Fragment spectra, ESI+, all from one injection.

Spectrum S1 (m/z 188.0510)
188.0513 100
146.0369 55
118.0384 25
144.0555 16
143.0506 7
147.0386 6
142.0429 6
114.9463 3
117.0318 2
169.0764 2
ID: Likely calcium adduct ion: CaC10H12O+. Retention 0.9 min.

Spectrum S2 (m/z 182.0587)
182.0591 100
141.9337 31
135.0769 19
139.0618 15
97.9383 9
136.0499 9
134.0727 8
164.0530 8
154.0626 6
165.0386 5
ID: Ion formula probably C5H13NO4P+. Retention 0.6 min.

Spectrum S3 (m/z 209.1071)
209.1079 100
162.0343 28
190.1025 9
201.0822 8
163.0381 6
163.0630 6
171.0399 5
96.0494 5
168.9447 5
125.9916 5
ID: Precursor loses C2H6O to 163.0630. Retention 0.8 min.

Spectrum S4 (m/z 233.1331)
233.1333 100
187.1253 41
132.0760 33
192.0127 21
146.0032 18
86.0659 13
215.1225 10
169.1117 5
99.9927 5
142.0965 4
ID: Precursor loses H2O to 215.1225, CH2O2 to 187.1253. Retention 0.6 min.

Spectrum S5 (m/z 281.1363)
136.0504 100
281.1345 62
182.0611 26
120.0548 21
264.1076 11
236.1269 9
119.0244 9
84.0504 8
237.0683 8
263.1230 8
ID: Ranked ion formulas (unconfirmed): C11H17N6O3+ (score 0.48, explains 51%). Precursor loses NH3 to 264.1076. Fragments with one fitting formula: 120.0548 C6H6N3+. Retention 0.6 min.

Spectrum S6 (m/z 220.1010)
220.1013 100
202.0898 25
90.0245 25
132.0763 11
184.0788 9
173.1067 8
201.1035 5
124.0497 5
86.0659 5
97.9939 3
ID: Precursor loses H2O to 202.0898, 2 H2O to 184.0788. Fragments with one fitting formula: 173.1067 C11H13N2+. Retention 0.6 min.

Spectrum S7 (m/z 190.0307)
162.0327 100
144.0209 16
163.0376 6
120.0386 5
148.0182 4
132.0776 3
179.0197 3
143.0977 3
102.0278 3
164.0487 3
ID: Likely calcium adduct ion: CaC6H13NOCl+. Retention 0.7 min.

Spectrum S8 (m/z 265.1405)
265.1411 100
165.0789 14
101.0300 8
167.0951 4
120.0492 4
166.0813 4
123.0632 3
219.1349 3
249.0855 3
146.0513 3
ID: Precursor loses CH2O2 to 219.1349. Retention 0.8 min.

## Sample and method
Organism or sample type: Homo sapiens
MS platform: maXis
Sample metadata: material: feces on swab; treatment: storage in 100% ethanol
Study: 20200205 FecalKit LCMS Evaluation
